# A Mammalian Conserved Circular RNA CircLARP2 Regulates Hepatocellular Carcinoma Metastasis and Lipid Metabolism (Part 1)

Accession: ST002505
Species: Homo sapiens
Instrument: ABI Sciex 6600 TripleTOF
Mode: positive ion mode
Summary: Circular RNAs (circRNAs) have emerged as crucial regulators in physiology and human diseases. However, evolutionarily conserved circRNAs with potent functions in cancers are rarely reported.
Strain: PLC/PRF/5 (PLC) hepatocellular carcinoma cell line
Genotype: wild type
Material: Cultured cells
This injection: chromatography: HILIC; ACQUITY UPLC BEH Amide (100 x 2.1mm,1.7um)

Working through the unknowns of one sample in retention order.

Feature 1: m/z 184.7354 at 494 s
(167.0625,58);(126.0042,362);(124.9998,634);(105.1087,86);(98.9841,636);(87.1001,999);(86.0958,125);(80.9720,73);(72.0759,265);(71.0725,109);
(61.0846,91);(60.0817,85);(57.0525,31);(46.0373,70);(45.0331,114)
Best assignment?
Not annotated. The spectrum may be mixed.

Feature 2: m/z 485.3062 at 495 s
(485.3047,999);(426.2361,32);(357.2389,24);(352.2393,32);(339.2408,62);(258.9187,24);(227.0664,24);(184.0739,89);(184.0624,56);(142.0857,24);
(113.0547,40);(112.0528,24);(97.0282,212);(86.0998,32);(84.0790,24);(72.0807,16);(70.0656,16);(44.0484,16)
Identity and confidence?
By mass alone: 72.0807 C4H10N+, 70.0656 C4H8N+, 44.0484 C2H6N+.

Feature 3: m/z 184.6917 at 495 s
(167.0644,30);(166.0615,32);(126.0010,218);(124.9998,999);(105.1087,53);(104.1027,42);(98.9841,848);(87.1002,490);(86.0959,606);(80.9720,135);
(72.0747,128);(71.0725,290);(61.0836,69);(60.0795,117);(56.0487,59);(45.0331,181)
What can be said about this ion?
No annotation.

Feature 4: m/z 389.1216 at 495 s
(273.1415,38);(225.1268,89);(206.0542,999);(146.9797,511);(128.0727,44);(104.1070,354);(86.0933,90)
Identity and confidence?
Tentative composition C10H28N2NaO8P2+. This ion alone may not settle the call. Estimated probability 0.73.
Peak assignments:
- 104.1070: C5H14NO+
- 206.0542: C5H14NNaO4P+

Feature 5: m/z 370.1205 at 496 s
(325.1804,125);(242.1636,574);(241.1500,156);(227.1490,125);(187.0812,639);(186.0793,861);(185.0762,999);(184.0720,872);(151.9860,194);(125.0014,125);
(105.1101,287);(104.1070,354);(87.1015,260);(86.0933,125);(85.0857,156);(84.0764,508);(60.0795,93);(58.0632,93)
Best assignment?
By mass alone: 104.1070 C5H14NO+, 60.0795 C3H10N+. Commonly read as 104.1070 (choline), though other structures fit.

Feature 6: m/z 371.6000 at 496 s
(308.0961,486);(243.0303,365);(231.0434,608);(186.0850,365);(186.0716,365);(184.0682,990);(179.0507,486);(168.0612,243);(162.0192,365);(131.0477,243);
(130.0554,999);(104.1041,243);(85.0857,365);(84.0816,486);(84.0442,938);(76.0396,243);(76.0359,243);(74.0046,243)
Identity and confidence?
By mass alone: 84.0816 C5H10N+, 84.0442 C4H6NO+, 76.0396 C2H6NO2+. Commonly read as 84.0816 (lysine or pipecolate immonium), 84.0442 (glutamate or glutamine fragment), though other structures fit. The spectrum may be mixed.

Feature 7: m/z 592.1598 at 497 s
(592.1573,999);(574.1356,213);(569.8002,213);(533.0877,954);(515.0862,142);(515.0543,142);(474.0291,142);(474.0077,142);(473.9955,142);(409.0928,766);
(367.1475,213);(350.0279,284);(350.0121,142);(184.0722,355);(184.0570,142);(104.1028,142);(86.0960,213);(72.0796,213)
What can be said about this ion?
Ranked ion formulas (unconfirmed): C22H30N3O16+ 0.12. Mass differences fit C3H9N to 533.0877. By mass alone: 86.0960 C5H12N+, 72.0796 C4H10N+. The spectrum may be mixed.

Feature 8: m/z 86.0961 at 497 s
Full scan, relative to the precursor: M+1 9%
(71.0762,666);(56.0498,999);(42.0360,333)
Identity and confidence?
Composition C5H12N+; not identified further. A better scan would help confirm this. Estimated probability 0.98.
Peak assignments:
- 56.0498: C3H6N+ (loss of C2H6)

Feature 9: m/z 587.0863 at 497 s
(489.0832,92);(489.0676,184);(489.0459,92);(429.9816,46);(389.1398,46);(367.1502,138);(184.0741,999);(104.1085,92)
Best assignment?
Ranked ion formulas (unconfirmed): C23H23O18+ 0.63. Top candidate: [M+H]+ of C23H22O18. Assuming C23H23O18+: fragments: 489.0832 C19H21O15+, 489.0459 C18H17O16+.

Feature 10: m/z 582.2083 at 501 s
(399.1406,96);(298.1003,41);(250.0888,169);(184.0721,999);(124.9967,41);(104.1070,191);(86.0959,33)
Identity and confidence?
Ranked ion formulas (unconfirmed): C32H33NNaO8+ 0.13. By mass alone: 104.1070 C5H14NO+. Commonly read as 104.1070 (choline), though other structures fit.

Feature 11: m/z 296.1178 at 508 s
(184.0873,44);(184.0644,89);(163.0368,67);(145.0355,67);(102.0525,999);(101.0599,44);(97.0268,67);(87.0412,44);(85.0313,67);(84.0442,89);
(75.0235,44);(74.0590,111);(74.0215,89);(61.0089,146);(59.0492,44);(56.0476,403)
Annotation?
By mass alone: 84.0442 C4H6NO+, 74.0590 C3H8NO+.

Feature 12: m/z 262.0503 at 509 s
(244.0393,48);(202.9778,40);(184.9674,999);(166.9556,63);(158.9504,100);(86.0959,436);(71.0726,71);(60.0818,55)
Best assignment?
Ranked ion formulas (unconfirmed): C11H13NNaO3S+ 0.19. By mass alone: 60.0818 C3H10N+.

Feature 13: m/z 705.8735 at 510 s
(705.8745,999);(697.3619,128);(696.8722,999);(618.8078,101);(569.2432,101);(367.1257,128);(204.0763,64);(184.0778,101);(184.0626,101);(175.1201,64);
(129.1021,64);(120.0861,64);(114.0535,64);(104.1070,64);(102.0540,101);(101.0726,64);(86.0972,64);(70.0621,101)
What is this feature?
By mass alone: 104.1070 C5H14NO+, 102.0540 C4H8NO2+, 86.0972 C5H12N+. The spectrum may be mixed.

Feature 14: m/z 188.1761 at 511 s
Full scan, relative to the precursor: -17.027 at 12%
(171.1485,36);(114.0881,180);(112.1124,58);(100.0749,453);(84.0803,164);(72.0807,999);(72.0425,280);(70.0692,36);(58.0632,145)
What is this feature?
[M+H]+ of C9H21N3O; probably N8-Acetylspermidine, CC(=O)NCCCCNCCCN or a near isomer. Likely class: Carboximidic acids and derivatives. Estimated probability 0.71.
Peak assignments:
- 72.0807: C4H10N+
- 84.0803: C5H10N+
- 100.0749: C5H10NO+ (loss of C4H12N2)
- 112.1124: C7H14N+ (loss of C2H8N2O)
Structure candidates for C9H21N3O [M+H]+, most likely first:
- N1-Acetylspermidine, CC(=O)NCCCNCCCCN (0.30)
- N8-Acetylspermidine, CC(=O)NCCCCNCCCN (0.06)
- none of these (0.64)

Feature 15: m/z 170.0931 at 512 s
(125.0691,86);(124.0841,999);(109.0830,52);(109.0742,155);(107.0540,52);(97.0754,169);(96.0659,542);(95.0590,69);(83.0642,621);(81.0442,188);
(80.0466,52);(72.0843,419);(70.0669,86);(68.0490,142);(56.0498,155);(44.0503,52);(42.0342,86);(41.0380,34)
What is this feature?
Tentative composition C7H12N3O2+. The call may need more than this one scan. Much of the strong signal is not assigned to this ion.

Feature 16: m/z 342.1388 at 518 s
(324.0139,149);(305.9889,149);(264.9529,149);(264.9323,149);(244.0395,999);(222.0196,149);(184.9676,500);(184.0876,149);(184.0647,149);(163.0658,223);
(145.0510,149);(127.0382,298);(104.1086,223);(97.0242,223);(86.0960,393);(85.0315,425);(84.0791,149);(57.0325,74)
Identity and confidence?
By mass alone: 86.0960 C5H12N+, 84.0791 C5H10N+, 57.0325 C3H5O+. Commonly read as 86.0960 (leucine or isoleucine immonium), though other structures fit.

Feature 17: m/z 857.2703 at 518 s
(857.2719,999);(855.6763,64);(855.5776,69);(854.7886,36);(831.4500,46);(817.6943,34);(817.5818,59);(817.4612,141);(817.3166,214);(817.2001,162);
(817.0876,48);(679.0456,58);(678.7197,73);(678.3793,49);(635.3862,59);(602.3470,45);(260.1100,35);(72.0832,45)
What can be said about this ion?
Unknown. The spectrum may be mixed.

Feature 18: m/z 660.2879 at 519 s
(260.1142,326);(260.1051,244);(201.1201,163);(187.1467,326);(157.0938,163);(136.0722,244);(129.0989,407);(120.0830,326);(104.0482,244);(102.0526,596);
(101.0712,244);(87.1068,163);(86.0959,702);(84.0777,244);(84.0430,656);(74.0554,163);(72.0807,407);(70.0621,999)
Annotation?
By mass alone: 101.0712 C4H9N2O+, 86.0959 C5H12N+, 72.0807 C4H10N+. Commonly read as 86.0959 (leucine or isoleucine immonium), though other structures fit. The spectrum may be mixed.

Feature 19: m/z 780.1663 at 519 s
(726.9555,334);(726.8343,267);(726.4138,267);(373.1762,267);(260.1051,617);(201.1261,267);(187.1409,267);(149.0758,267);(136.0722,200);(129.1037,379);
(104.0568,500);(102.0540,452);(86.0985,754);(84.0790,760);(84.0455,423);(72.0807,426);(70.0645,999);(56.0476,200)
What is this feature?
By mass alone: 102.0540 C4H8NO2+, 84.0455 C4H6NO+, 72.0807 C4H10N+, 70.0645 C4H8N+. Commonly read as 84.0455 (glutamate or glutamine fragment), 70.0645 (proline immonium), though other structures fit. The spectrum may be mixed.

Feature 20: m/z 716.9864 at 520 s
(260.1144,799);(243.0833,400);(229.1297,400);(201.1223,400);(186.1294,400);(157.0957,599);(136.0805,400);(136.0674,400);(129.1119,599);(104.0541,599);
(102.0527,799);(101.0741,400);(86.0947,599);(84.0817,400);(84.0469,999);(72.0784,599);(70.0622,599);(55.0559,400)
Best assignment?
By mass alone: 129.1119 C5H13N4+, 84.0817 C5H10N+. Commonly read as 84.0817 (lysine or pipecolate immonium), though other structures fit. The spectrum may be mixed.

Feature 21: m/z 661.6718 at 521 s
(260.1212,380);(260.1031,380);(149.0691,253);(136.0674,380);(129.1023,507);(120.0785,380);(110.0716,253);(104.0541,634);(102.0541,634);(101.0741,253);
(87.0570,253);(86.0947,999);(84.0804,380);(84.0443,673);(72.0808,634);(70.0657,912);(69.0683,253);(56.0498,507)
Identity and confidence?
By mass alone: 102.0541 C4H8NO2+, 84.0804 C5H10N+, 84.0443 C4H6NO+, 72.0808 C4H10N+, 70.0657 C4H8N+, 69.0683 C5H9+, 56.0498 C3H6N+. Commonly read as 84.0804 (lysine or pipecolate immonium), 84.0443 (glutamate or glutamine fragment), 70.0657 (proline immonium), though other structures fit. The spectrum may be mixed.

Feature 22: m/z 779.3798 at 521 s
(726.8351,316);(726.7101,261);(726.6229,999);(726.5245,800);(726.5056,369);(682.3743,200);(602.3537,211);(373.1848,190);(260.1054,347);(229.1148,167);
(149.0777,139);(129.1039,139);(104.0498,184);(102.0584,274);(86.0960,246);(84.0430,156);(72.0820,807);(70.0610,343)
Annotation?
By mass alone: 104.0498 C7H6N+, 86.0960 C5H12N+, 72.0820 C4H10N+. Commonly read as 86.0960 (leucine or isoleucine immonium), though other structures fit.

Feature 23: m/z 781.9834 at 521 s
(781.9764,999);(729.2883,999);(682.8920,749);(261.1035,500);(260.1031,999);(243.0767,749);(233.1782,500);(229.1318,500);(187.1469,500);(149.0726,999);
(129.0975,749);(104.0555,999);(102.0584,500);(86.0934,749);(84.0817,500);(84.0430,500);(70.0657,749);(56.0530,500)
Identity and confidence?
By mass alone: 84.0817 C5H10N+, 70.0657 C4H8N+. Commonly read as 84.0817 (lysine or pipecolate immonium), 70.0657 (proline immonium), though other structures fit. The spectrum may be mixed.

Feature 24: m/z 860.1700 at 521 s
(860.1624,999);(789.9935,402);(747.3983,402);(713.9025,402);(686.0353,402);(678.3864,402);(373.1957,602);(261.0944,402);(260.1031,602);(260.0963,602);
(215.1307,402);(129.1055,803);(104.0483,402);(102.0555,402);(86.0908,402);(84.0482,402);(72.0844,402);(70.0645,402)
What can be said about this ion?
By mass alone: 102.0555 C4H8NO2+, 70.0645 C4H8N+. Commonly read as 70.0645 (proline immonium), though other structures fit. The spectrum may be mixed.

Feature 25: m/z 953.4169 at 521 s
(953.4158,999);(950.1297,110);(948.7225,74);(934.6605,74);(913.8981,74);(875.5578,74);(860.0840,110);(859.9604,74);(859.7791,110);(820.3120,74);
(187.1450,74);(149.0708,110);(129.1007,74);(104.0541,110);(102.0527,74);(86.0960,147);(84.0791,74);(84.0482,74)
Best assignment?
By mass alone: 86.0960 C5H12N+, 84.0791 C5H10N+. Commonly read as 86.0960 (leucine or isoleucine immonium), 84.0791 (lysine or pipecolate immonium), though other structures fit. The spectrum may be mixed.
